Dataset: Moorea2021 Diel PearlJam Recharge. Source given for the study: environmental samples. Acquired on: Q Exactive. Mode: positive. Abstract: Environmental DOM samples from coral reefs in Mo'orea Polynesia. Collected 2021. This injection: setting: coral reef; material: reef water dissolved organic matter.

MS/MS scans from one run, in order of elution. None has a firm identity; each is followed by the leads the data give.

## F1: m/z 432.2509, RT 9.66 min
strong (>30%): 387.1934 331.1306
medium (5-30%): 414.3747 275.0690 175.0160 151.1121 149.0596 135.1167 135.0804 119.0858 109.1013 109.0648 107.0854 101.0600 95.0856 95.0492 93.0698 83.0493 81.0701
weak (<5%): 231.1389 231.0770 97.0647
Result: Losses from the precursor: C2H7N to 387.1934. By mass alone: 151.1121 C10H15O+, 135.1167 C10H15+, 135.0804 C9H11O+, 119.0858 C9H11+, 109.1013 C8H13+, 109.0648 C7H9O+, 107.0854 C8H11+, 101.0600 C5H9O2+, 95.0856 C7H11+, 95.0492 C6H7O+, 93.0698 C7H9+, 83.0493 C5H7O+, 81.0701 C6H9+. Formula candidates: C21H39NO6P+, score 0.37.

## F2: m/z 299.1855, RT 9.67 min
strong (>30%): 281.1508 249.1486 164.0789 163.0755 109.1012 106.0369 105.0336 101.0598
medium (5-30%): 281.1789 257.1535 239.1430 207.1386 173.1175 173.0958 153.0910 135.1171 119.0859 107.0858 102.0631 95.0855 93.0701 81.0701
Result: Best ion formula, uncertain: C16H27O5+. (p = 0.53).
Assigned peaks: 81.0701: C6H9+ | 93.0701: C7H9+ | 95.0855: C7H11+ | 101.0598: C5H9O2+ (loss of C11H18O3) | 105.0336: C7H5O+ (loss of C9H22O4) | 107.0858: C8H11+ (loss of C8H16O5) | 109.1012: C8H13+ (loss of C8H14O5) | 119.0859: C9H11+ (loss of C7H16O5) | 135.1171: C10H15+ (loss of C6H12O5) | 153.0910: C9H13O2+ (loss of C7H14O3) | 163.0755: C10H11O2+ (loss of C6H16O3) | 173.1175: C9H17O3+ (loss of C7H10O2) | 207.1386: C13H19O2+ (loss of C3H8O3) | 249.1486: C15H21O3+ (loss of CH6O2)

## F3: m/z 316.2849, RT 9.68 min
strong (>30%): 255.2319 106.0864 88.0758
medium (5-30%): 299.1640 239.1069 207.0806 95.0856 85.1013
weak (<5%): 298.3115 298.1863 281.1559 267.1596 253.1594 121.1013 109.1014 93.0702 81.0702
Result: C18H38NO3+; most likely C18H37NO3 as [M+H]+. No structure assigned. (p = 0.95).
Assigned peaks: 81.0702: C6H9+ | 85.1013: C6H13+ | 88.0758: C4H10NO+ | 95.0856: C7H11+ | 106.0864: C4H12NO2+ | 109.1014: C8H13+ | 255.2319: C16H31O2+ (loss of C2H7NO)
Candidates for C18H37NO3 [M+H]+, with the chance of each: 0.30 N,N-bis(2-hydroxyethyl)tetradecanamide, CCCCCCCCCCCCCC(=O)N(CCO)CCO | 0.70 not listed

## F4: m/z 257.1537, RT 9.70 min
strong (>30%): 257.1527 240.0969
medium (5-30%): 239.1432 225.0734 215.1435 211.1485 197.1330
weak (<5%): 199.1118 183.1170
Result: Best ion formula, uncertain: C17H21O2+.

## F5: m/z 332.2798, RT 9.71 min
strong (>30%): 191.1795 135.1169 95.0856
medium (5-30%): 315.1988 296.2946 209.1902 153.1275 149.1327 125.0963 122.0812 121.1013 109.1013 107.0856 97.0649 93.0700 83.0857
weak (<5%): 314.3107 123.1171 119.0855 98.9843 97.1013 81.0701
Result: C18H38NO4+; most likely C18H34O4 as [M+NH4]+. No structure assigned. (p = 0.88).
Assigned peaks: 81.0701: C6H9+ | 83.0857: C6H11+ | 93.0700: C7H9+ | 95.0856: C7H11+ | 97.0649: C6H9O+ | 107.0856: C8H11+ | 109.1013: C8H13+ | 119.0855: C9H11+ | 121.1013: C9H13+ | 125.0963: C8H13O+ | 135.1169: C10H15+ (loss of C8H23NO4) | 149.1327: C11H17+ (loss of C7H21NO4) | 153.1275: C10H17O+ (loss of C8H21NO3)
Candidates for C18H34O4 [M+NH4]+, with the chance of each: 0.29 CC(C)CC(C)(C#CC(C)(CC(C)C)OCCO)OCCO | 0.71 not listed

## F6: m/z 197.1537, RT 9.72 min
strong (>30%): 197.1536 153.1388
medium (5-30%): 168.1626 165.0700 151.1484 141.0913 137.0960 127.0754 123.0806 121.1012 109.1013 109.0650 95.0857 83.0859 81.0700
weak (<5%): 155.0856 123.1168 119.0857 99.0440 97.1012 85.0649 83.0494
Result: Ion formula C12H21O2+; adduct and structure open. (p = 1.00).
Assigned peaks: 81.0700: C6H9+ (loss of C6H12O2) | 83.0494: C5H7O+ (loss of C7H14O) | 83.0859: C6H11+ (loss of C6H10O2) | 85.0649: C5H9O+ (loss of C7H12O) | 95.0857: C7H11+ (loss of C5H10O2) | 97.1012: C7H13+ (loss of C5H8O2) | 99.0440: C5H7O2+ (loss of C7H14) | 109.0650: C7H9O+ (loss of C5H12O) | 109.1013: C8H13+ (loss of C4H8O2) | 119.0857: C9H11+ (loss of C3H10O2) | 121.1012: C9H13+ (loss of C3H8O2) | 123.0806: C8H11O+ (loss of C4H10O) | 123.1168: C9H15+ (loss of C3H6O2) | 127.0754: C7H11O2+ (loss of C5H10) | 137.0960: C9H13O+ (loss of C3H8O) | 141.0913: C8H13O2+ (loss of C4H8) | 151.1484: C11H19+ (loss of CH2O2) | 197.1536: C12H21O2+ precursor

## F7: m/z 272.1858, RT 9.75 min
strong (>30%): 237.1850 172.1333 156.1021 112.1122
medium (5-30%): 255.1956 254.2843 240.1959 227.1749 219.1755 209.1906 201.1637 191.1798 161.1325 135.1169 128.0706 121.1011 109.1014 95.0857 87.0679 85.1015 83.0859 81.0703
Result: C14H26NO4+; most likely C14H25NO4 as [M+H]+. No structure assigned. (p = 0.87).
Assigned peaks: 81.0703: C6H9+ (loss of C8H17NO4) | 83.0859: C6H11+ (loss of C8H15NO4) | 85.1015: C6H13+ (loss of C8H13NO4) | 95.0857: C7H11+ (loss of C7H15NO4) | 109.1014: C8H13+ (loss of C6H13NO4) | 112.1122: C7H14N+ (loss of C7H12O4) | 121.1011: C9H13+ (loss of C5H13NO4) | 128.0706: C6H10NO2+ (loss of C8H16O2) | 135.1169: C10H15+ (loss of C4H11NO4) | 156.1021: C8H14NO2+ (loss of C6H12O2) | 161.1325: C12H17+ (loss of C2H9NO4) | 172.1333: C9H18NO2+ (loss of C5H8O2)

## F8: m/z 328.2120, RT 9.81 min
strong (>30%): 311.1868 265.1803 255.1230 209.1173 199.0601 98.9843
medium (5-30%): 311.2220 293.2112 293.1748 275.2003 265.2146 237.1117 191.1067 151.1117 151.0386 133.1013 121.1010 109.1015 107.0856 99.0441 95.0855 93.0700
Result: C17H30NO5+; most likely C17H26O5 as [M+NH4]+. No structure assigned. (p = 0.96).
Assigned peaks: 93.0700: C7H9+ | 95.0855: C7H11+ | 99.0441: C5H7O2+ | 107.0856: C8H11+ | 109.1015: C8H13+ | 121.1010: C9H13+ | 133.1013: C10H13+ (loss of C7H17NO5) | 151.0386: C8H7O3+ (loss of C9H23NO2) | 151.1117: C10H15O+ (loss of C7H15NO4) | 199.0601: C9H11O5+ (loss of C8H19N) | 209.1173: C12H17O3+ (loss of C5H13NO2) | 255.1230: C13H19O5+ (loss of C4H11N) | 265.1803: C16H25O3+ (loss of CH5NO2) | 293.1748: C17H25O4+ (loss of H2O + NH3)

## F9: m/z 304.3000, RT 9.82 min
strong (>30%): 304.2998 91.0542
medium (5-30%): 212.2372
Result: [M]+ of C21H38N: Benzododecinium, CCCCCCCCCCCC[N+](C)(C)Cc1ccccc1, or an isomer much like it. Class: Benzene and substituted derivatives. (p = 0.97).
Assigned peaks: 91.0542: C7H7+ | 212.2372: C14H30N+ (loss of C7H8) | 304.2998: C21H38N+ precursor
Candidates for C21H38N [M]+, with the chance of each: 0.97 Benzododecinium, CCCCCCCCCCCC[N+](C)(C)Cc1ccccc1 | 0.03 not listed

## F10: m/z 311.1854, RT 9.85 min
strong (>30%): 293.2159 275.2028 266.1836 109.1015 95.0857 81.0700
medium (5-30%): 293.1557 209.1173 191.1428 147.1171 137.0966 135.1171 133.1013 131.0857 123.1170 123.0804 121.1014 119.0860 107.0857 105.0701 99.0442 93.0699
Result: C17H27O5+; most likely C17H26O5 as [M+H]+. No structure assigned. (p = 0.75).
Assigned peaks: 81.0700: C6H9+ | 93.0699: C7H9+ | 95.0857: C7H11+ | 99.0442: C5H7O2+ | 105.0701: C8H9+ | 107.0857: C8H11+ | 109.1015: C8H13+ | 119.0860: C9H11+ (loss of C8H16O5) | 121.1014: C9H13+ (loss of C8H14O5) | 123.0804: C8H11O+ (loss of C9H16O4) | 123.1170: C9H15+ (loss of C8H12O5) | 131.0857: C10H11+ (loss of C7H16O5) | 133.1013: C10H13+ (loss of C7H14O5) | 135.1171: C10H15+ (loss of C7H12O5) | 137.0966: C9H13O+ (loss of C8H14O4) | 147.1171: C11H15+ (loss of C6H12O5) | 191.1428: C13H19O+ (loss of C4H8O4) | 209.1173: C12H17O3+ (loss of C5H10O2)

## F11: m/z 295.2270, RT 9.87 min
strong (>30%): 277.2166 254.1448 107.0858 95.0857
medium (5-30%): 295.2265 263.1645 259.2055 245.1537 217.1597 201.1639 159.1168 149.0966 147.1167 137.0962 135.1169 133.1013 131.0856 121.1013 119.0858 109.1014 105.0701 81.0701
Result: Ion formula C18H31O3+; adduct and structure open. (p = 0.99).
Assigned peaks: 81.0701: C6H9+ | 95.0857: C7H11+ | 105.0701: C8H9+ (loss of C10H22O3) | 107.0858: C8H11+ (loss of C10H20O3) | 109.1014: C8H13+ (loss of C10H18O3) | 119.0858: C9H11+ (loss of C9H20O3) | 121.1013: C9H13+ (loss of C9H18O3) | 131.0856: C10H11+ (loss of C8H20O3) | 133.1013: C10H13+ (loss of C8H18O3) | 135.1169: C10H15+ (loss of C8H16O3) | 137.0962: C9H13O+ (loss of C9H18O2) | 147.1167: C11H15+ (loss of C7H16O3) | 149.0966: C10H13O+ (loss of C8H18O2) | 159.1168: C12H15+ (loss of C6H16O3) | 201.1639: C15H21+ (loss of C3H10O3) | 217.1597: C15H21O+ (loss of C3H10O2) | 259.2055: C18H27O+ (loss of 2 H2O) | 277.2166: C18H29O2+ (loss of H2O) | 295.2265: C18H31O3+ precursor

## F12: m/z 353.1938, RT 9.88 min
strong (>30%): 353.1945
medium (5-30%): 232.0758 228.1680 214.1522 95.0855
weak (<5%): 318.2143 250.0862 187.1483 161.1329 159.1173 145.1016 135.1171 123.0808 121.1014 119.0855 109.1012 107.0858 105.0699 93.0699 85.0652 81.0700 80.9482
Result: C17H30NaO6+; most likely C17H30O6 as [M+Na]+. No structure assigned. Class: Fatty Acyls. Another ion of the same compound would help confirm this. (p = 0.90).
Assigned peaks: 81.0700: C6H9+ | 85.0652: C5H9O+ | 93.0699: C7H9+ | 95.0855: C7H11+ | 105.0699: C8H9+ | 107.0858: C8H11+ | 109.1012: C8H13+ | 119.0855: C9H11+ | 121.1014: C9H13+ | 123.0808: C8H11O+ | 135.1171: C10H15+ | 145.1016: C11H13+ | 159.1173: C12H15+ (loss of C5H15NaO6) | 161.1329: C12H17+ (loss of C5H13NaO6) | 187.1483: C14H19+ (loss of C3H11NaO6) | 353.1945: C17H30NaO6+ precursor

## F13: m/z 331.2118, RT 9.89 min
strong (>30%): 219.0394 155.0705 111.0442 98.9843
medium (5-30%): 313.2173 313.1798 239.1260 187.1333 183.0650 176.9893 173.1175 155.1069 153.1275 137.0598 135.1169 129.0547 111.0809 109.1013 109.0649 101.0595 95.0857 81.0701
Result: C17H31O6+; most likely C17H30O6 as [M+H]+. No structure assigned. This scan alone may not settle the call. (p = 0.87).
Assigned peaks: 81.0701: C6H9+ | 95.0857: C7H11+ | 101.0595: C5H9O2+ | 109.0649: C7H9O+ | 109.1013: C8H13+ | 111.0442: C6H7O2+ | 111.0809: C7H11O+ | 129.0547: C6H9O3+ | 135.1169: C10H15+ (loss of C7H16O6) | 137.0598: C8H9O2+ (loss of C9H22O4) | 153.1275: C10H17O+ (loss of C7H14O5) | 155.0705: C8H11O3+ (loss of C9H20O3) | 155.1069: C9H15O2+ (loss of C8H16O4) | 173.1175: C9H17O3+ (loss of C8H14O3) | 187.1333: C10H19O3+ (loss of C7H12O3)

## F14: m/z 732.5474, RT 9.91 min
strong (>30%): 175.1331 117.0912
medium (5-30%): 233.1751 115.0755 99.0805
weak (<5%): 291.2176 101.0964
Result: [M+NH4]+ of C36H74O13, probably PPG (12), CC(O)COC(C)COC(C)COC(C)COC(C)COC(C)COC(C)COC(C)COC(C)COC(C)COC(C)COC(C)CO. (p = 0.89).
Assigned peaks: 99.0805: C6H11O+ | 101.0964: C6H13O+ | 115.0755: C6H11O2+ | 117.0912: C6H13O2+ | 175.1331: C9H19O3+ | 233.1751: C12H25O4+
Candidates for C36H74O13 [M+NH4]+, with the chance of each: 0.89 PPG (12), CC(O)COC(C)COC(C)COC(C)COC(C)COC(C)COC(C)COC(C)COC(C)COC(C)COC(C)COC(C)CO | 0.11 not listed

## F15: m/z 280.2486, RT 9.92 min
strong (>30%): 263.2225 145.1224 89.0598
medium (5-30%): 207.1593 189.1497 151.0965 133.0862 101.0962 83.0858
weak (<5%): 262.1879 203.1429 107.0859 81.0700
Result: [M+NH4]+ of C14H30O4, probably 1-[2-[2-(2-butoxyethoxy)ethoxy]ethoxy]butane, CCCCOCCOCCOCCOCCCC. (p = 0.71).
Assigned peaks: 83.0858: C6H11+ (loss of C8H23NO4) | 101.0962: C6H13O+ (piece *CCOCCCC) | 145.1224: C8H17O2+ (piece *CCOCCOCCCC) | 151.0965: C6H15O4+ (loss of C8H19N) | 207.1593: C10H23O4+ (piece *OCCOCCOCCOCCCC) | 263.2225: C14H31O4+ (loss of NH3)
Candidates for C14H30O4 [M+NH4]+, with the chance of each: 0.71 1-[2-[2-(2-butoxyethoxy)ethoxy]ethoxy]butane, CCCCOCCOCCOCCOCCCC | 0.04 CC(C)COCCOCCOCCOCC(C)C | 0.25 not listed

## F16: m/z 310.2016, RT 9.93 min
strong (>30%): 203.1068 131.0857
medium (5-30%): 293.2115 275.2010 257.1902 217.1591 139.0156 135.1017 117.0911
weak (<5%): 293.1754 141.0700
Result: C17H28NO4+; most likely C17H24O4 as [M+NH4]+. No structure assigned.

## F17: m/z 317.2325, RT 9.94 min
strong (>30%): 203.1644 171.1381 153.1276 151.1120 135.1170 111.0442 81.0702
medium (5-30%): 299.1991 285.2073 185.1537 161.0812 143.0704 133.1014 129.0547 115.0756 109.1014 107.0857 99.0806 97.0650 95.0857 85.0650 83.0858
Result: Best ion formula, uncertain: C17H33O5+. (p = 0.87).
Assigned peaks: 81.0702: C6H9+ | 83.0858: C6H11+ | 85.0650: C5H9O+ | 95.0857: C7H11+ | 97.0650: C6H9O+ | 99.0806: C6H11O+ | 107.0857: C8H11+ | 109.1014: C8H13+ | 111.0442: C6H7O2+ | 115.0756: C6H11O2+ | 129.0547: C6H9O3+ (loss of C11H24O2) | 133.1014: C10H13+ (loss of C7H20O5) | 135.1170: C10H15+ (loss of C7H18O5) | 143.0704: C7H11O3+ (loss of C10H22O2) | 151.1120: C10H15O+ (loss of C7H18O4) | 153.1276: C10H17O+ (loss of C7H16O4) | 161.0812: C7H13O4+ (loss of C10H20O) | 171.1381: C10H19O2+ (loss of C7H14O3) | 185.1537: C11H21O2+ (loss of C6H12O3) | 203.1644: C11H23O3+ (loss of C6H10O2) | 285.2073: C16H29O4+ (loss of CH4O)

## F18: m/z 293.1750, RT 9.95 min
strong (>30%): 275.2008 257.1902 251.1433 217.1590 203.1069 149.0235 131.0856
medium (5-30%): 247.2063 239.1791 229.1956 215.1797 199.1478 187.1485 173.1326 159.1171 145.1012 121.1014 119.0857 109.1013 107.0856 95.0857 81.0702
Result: C17H25O4+; most likely C17H24O4 as [M+H]+. No structure assigned. (p = 0.94).
Assigned peaks: 81.0702: C6H9+ | 95.0857: C7H11+ (loss of C10H14O4) | 107.0856: C8H11+ (loss of C9H14O4) | 109.1013: C8H13+ (loss of C9H12O4) | 119.0857: C9H11+ (loss of C8H14O4) | 121.1014: C9H13+ (loss of C8H12O4) | 131.0856: C10H11+ (loss of C7H14O4) | 145.1012: C11H13+ (loss of C6H12O4) | 149.0235: C8H5O3+ (loss of C9H20O) | 159.1171: C12H15+ (loss of C5H10O4) | 173.1326: C13H17+ (loss of C4H8O4) | 187.1485: C14H19+ (loss of C3H6O4) | 199.1478: C15H19+ (loss of C2H6O4) | 203.1069: C13H15O2+ (loss of C4H10O2) | 215.1797: C16H23+ (loss of CH2O4) | 217.1590: C15H21O+ (loss of C2H4O3)

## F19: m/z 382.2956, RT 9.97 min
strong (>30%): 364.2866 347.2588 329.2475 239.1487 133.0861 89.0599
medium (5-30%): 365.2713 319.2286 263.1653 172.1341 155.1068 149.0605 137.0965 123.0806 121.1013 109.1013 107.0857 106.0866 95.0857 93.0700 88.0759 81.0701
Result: C22H40NO4+; most likely C22H36O4 as [M+NH4]+. No structure assigned. (p = 0.84).
Assigned peaks: 81.0701: C6H9+ | 93.0700: C7H9+ | 95.0857: C7H11+ | 107.0857: C8H11+ | 109.1013: C8H13+ | 121.1013: C9H13+ | 123.0806: C8H11O+ | 137.0965: C9H13O+ | 149.0605: C9H9O2+ | 155.1068: C9H15O2+ | 172.1341: C9H18NO2+ | 329.2475: C22H33O2+ (loss of 2 H2O + NH3) | 347.2588: C22H35O3+ (loss of H2O + NH3)

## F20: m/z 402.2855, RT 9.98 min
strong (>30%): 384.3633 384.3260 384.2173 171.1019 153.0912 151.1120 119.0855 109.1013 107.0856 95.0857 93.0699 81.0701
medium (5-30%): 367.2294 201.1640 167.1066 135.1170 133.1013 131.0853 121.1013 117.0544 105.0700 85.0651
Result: Best ion formula, uncertain: C21H40NO6+. (p = 0.57).
Assigned peaks: 81.0701: C6H9+ | 85.0651: C5H9O+ | 93.0699: C7H9+ | 95.0857: C7H11+ | 105.0700: C8H9+ | 107.0856: C8H11+ | 109.1013: C8H13+ | 117.0544: C5H9O3+ | 119.0855: C9H11+ | 121.1013: C9H13+ | 131.0853: C10H11+ | 133.1013: C10H13+ | 135.1170: C10H15+ | 151.1120: C10H15O+ | 153.0912: C9H13O2+ | 167.1066: C10H15O2+ | 171.1019: C9H15O3+ | 201.1640: C15H21+

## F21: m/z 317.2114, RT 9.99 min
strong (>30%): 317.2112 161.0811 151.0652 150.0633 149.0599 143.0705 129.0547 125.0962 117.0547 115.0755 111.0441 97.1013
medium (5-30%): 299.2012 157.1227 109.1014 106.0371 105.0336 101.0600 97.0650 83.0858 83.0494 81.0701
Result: C20H29O3+; most likely C20H28O3 as [M+H]+. No structure assigned. (p = 0.78).
Assigned peaks: 81.0701: C6H9+ | 83.0494: C5H7O+ | 83.0858: C6H11+ | 97.0650: C6H9O+ | 97.1013: C7H13+ | 101.0600: C5H9O2+ | 105.0336: C7H5O+ | 109.1014: C8H13+ | 111.0441: C6H7O2+ | 115.0755: C6H11O2+ | 117.0547: C5H9O3+ | 125.0962: C8H13O+ (loss of C12H16O2) | 129.0547: C6H9O3+ (loss of C14H20) | 143.0705: C7H11O3+ (loss of C13H18) | 149.0599: C9H9O2+ (loss of C11H20O) | 157.1227: C9H17O2+ (loss of C11H12O) | 299.2012: C20H27O2+ (loss of H2O) | 317.2112: C20H29O3+ precursor

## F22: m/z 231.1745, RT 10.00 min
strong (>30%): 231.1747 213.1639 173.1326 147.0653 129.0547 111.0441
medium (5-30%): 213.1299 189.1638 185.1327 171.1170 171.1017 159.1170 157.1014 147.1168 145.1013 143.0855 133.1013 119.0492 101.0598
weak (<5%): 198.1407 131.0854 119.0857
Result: Best ion formula, uncertain: C16H23O+. (p = 0.67).
Assigned peaks: 119.0492: C8H7O+ (loss of C8H16) | 119.0857: C9H11+ (loss of C7H12O) | 131.0854: C10H11+ (loss of C6H12O) | 133.1013: C10H13+ (loss of C6H10O) | 143.0855: C11H11+ (loss of C5H12O) | 145.1013: C11H13+ (loss of C5H10O) | 147.1168: C11H15+ (loss of C5H8O) | 157.1014: C12H13+ (loss of C4H10O) | 159.1170: C12H15+ (loss of C4H8O) | 171.1170: C13H15+ (loss of C3H8O) | 173.1326: C13H17+ (loss of C3H6O) | 185.1327: C14H17+ (loss of C2H6O) | 189.1638: C14H21+ (loss of C2H2O) | 213.1639: C16H21+ (loss of H2O) | 231.1747: C16H23O+ precursor
